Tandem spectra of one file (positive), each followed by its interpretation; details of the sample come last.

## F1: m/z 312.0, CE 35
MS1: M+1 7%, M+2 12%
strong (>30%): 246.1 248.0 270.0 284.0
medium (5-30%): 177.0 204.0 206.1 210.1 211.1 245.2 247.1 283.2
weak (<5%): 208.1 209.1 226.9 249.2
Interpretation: Reads as inorganic or metal-containing ion. This scan alone may not settle the call. (p = 0.78). It comes off at 2.0 min.

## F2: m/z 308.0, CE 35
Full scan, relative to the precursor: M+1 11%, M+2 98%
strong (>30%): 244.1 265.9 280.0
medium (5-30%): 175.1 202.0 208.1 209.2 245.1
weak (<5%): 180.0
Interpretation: Reads as inorganic or metal-containing ion. This scan alone may not settle the call. (p = 0.78). It comes off at 2.1 min.

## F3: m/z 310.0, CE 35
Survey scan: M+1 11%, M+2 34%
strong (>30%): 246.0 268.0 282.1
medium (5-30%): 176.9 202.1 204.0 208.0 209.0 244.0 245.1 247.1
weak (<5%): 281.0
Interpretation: Reads as inorganic or metal-containing ion. This scan alone may not settle the call. (p = 0.78). It comes off at 2.1 min.

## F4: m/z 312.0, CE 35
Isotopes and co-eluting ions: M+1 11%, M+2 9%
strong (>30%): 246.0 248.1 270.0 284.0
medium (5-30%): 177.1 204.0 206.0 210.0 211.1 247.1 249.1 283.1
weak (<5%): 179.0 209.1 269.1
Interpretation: Reads as inorganic or metal-containing ion. This scan alone may not settle the call. (p = 0.78). It comes off at 2.1 min.

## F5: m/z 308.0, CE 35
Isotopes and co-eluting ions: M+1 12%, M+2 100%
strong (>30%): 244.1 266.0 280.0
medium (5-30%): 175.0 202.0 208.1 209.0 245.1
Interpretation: Reads as inorganic or metal-containing ion. This scan alone may not settle the call. (p = 0.78). It comes off at 2.1 min.

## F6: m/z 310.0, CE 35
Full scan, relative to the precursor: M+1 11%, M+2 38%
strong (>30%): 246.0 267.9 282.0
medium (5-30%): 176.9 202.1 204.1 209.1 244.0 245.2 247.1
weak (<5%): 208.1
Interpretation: Reads as inorganic or metal-containing ion. This scan alone may not settle the call. (p = 0.78). It comes off at 2.1 min.

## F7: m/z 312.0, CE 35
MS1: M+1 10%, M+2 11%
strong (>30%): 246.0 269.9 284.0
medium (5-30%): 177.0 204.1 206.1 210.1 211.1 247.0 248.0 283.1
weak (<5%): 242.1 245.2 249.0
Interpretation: Reads as inorganic or metal-containing ion. This scan alone may not settle the call. (p = 0.78). It comes off at 2.1 min.

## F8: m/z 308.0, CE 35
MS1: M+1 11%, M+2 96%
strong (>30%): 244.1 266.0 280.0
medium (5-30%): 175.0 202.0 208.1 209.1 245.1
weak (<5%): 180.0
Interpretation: Reads as inorganic or metal-containing ion. This scan alone may not settle the call. (p = 0.78). It comes off at 2.1 min.

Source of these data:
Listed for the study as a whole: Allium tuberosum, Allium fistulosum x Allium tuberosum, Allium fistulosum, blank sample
Instrument: LTQ-FT (Thermo Fisher Scientific)
Run details: cultivar: Kinumidori; tissue: leaf; organism: Allium tuberosum
Data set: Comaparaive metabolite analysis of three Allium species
